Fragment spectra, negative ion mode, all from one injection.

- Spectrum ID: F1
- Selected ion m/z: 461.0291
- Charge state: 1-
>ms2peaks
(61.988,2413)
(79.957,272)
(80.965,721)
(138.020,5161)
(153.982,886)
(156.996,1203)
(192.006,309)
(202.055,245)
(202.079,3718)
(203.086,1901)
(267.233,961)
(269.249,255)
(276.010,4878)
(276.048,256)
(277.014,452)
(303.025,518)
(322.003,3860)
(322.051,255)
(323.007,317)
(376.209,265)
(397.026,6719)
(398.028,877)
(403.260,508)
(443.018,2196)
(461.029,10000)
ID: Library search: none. Tentative formulas, best first: C19H13N2O10S- 0.34. Mass differences fit H2O to 443.018. RT = 0.7 min CE 30.

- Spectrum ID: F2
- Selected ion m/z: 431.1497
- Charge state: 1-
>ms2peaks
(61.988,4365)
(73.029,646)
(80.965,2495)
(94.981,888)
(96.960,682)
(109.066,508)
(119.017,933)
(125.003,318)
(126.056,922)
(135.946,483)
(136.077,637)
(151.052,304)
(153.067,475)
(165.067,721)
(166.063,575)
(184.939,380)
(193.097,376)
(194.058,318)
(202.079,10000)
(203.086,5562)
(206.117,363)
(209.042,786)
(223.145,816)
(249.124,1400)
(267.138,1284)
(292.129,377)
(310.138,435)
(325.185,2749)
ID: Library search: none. Formula: undetermined. RT = 0.5 min CE 30.

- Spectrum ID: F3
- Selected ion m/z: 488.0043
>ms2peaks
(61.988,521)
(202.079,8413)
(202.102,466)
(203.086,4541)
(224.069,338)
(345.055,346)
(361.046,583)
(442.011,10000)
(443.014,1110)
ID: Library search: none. Formula: undetermined. RT = 0.5 min CE 30.

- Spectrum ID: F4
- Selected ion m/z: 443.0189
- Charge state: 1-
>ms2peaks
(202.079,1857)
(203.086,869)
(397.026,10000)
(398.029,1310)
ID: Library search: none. Tentative formulas, best first: C11H17N4O9P2S- 0.09. RT = 0.6 min CE 30.

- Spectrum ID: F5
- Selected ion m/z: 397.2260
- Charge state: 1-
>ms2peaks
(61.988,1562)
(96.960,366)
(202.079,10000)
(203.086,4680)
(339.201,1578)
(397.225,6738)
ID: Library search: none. Tentative formulas, best first: C20H34N2O4P- 0.14. RT = 0.6 min CE 30.

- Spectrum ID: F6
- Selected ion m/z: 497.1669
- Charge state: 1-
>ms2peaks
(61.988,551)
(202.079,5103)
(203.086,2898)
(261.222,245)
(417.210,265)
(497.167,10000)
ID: Ion formula C24H33O7S2-; adduct and structure open. This scan alone may not settle the call. RT = 0.6 min CE 30.
Annotated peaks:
  m/z 497.167 precursor
  m/z 417.210 C24H33O4S- loss of SO3
  m/z 261.222 C18H29O-

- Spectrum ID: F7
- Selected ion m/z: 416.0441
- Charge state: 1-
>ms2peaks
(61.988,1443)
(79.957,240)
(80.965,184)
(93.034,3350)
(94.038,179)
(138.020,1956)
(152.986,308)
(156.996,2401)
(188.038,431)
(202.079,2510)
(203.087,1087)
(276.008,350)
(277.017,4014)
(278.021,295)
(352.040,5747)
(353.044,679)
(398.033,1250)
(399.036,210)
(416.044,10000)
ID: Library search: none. Formula: undetermined. Mass differences fit H2O to 398.033. RT = 0.7 min CE 30.

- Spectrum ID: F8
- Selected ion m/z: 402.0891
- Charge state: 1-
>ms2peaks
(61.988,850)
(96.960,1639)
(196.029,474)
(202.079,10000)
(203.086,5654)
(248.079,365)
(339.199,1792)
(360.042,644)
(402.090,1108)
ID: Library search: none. Tentative formulas, best first: C15H21N3O6PS- 0.16. RT = 0.6 min CE 30.

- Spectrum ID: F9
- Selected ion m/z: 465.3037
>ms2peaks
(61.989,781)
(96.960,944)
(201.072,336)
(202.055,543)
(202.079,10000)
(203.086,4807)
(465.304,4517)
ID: Best ion formula, uncertain: C27H45O4S-. The spectrum may be mixed. RT = 0.7 min CE 30.

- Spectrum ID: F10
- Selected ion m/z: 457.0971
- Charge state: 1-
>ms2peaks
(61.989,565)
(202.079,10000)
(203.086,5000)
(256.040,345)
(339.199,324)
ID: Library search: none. Tentative formulas, best first: C24H17N4O4S- 0.16. RT = 0.5 min CE 30.

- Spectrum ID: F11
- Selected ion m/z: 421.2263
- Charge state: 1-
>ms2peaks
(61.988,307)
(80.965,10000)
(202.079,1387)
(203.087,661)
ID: [M-H]- of C20H38O7S; probably Docusate, CCCCC(CC)COC(=O)CC(C(=O)OCC(CC)CCCC)S(=O)(=O)O or a near isomer. RT = 0.5 min CE 30.
Annotated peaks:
  m/z 80.965 HO3S-
Ranked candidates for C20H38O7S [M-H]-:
  Docusate, CCCCC(CC)COC(=O)CC(C(=O)OCC(CC)CCCC)S(=O)(=O)O (0.27)
  1,4-dioctoxy-1,4-dioxobutane-2-sulfonic acid, CCCCCCCCOC(=O)CC(C(=O)OCCCCCCCC)S(=O)(=O)O (0.06)
  1,4-di(octan-4-yloxy)-1,4-dioxobutane-2-sulfonic acid, CCCCC(CCC)OC(=O)CC(C(=O)OC(CCC)CCCC)S(=O)(=O)O (0.05)
  2,3-bis(2-ethylhexyl)-2-sulfobutanedioic acid, CCCCC(CC)CC(C(=O)O)C(CC(CC)CCCC)(C(=O)O)S(=O)(=O)O (0.04)
  1,4-di(octan-3-yloxy)-1,4-dioxobutane-2-sulfonic acid, CCCCCC(CC)OC(=O)CC(C(=O)OC(CC)CCCCC)S(=O)(=O)O (0.04)
  not listed (0.54)

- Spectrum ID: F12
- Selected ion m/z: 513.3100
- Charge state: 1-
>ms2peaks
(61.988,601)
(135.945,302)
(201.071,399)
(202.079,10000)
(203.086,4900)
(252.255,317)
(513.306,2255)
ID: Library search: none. Tentative formulas, best first: C26H46N2O6P- 0.23. RT = 0.5 min CE 30.

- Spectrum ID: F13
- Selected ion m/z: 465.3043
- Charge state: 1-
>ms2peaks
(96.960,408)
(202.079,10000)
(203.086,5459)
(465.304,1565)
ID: Best ion formula, uncertain: C27H45O4S-. RT = 0.5 min CE 30.

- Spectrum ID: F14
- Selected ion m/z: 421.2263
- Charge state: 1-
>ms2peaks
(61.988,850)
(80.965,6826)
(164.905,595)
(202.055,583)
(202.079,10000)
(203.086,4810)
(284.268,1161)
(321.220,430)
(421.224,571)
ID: Ion formula C20H37O7S-; adduct and structure open. RT = 0.7 min CE 30.
Annotated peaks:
  m/z 421.224 precursor
  m/z 80.965 HO3S-

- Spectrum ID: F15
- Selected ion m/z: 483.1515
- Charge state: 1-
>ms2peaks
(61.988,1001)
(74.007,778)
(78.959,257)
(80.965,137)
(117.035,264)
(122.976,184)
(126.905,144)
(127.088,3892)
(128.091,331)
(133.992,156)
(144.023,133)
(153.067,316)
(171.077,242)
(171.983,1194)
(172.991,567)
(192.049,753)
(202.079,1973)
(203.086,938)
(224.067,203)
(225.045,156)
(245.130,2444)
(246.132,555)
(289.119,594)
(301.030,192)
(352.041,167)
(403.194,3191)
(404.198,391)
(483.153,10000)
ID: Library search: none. Formula: undetermined. Mass differences fit SO3 to 403.194. RT = 0.7 min CE 30.

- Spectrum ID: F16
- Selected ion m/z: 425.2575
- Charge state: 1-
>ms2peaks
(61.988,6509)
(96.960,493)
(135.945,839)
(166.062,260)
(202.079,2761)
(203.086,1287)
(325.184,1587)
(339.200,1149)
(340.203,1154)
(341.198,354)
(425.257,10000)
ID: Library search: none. Tentative formulas, best first: C22H38N2O4P- 0.16. The spectrum may be mixed. RT = 0.5 min CE 30.

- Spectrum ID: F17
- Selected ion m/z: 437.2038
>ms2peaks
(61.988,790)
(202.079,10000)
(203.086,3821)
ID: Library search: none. Tentative formulas, best first: C20H29N4O7- 0.22. The spectrum may be mixed. RT = 0.5 min CE 30.

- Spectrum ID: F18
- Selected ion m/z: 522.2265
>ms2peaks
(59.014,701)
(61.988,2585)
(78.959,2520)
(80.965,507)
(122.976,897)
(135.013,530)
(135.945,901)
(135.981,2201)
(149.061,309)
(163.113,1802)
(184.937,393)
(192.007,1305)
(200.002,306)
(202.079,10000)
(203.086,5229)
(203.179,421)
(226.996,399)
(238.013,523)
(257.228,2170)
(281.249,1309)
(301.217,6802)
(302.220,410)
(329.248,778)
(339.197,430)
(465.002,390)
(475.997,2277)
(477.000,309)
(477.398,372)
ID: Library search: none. Formula: undetermined. RT = 0.7 min CE 30.

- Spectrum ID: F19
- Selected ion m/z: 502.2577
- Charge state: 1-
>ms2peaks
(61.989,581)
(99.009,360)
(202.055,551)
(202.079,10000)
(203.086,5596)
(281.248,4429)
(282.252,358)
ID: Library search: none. Tentative formulas, best first: C23H40N3O7S- 0.16. RT = 0.7 min CE 30.

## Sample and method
Instrument: Thermo Orbitrap Exploris 120
Study design: Untargeted metabolomics of wild-type and CRISPR TIGAR-knockout HT-29 Cl.16E goblet-like colon cells grown in bicarbonate-free DMEM with dialyzed serum. The design compares knockout with wild type, three biological replicates each, to see effects on the pentose phosphate pathway.
Run type: pooled QC
This injection: material: Tumor cells; chromatography: HILIC; ACQUITY UPLC BEH Amide (150 x 2.1 mm, 1.7 μm)
Dataset: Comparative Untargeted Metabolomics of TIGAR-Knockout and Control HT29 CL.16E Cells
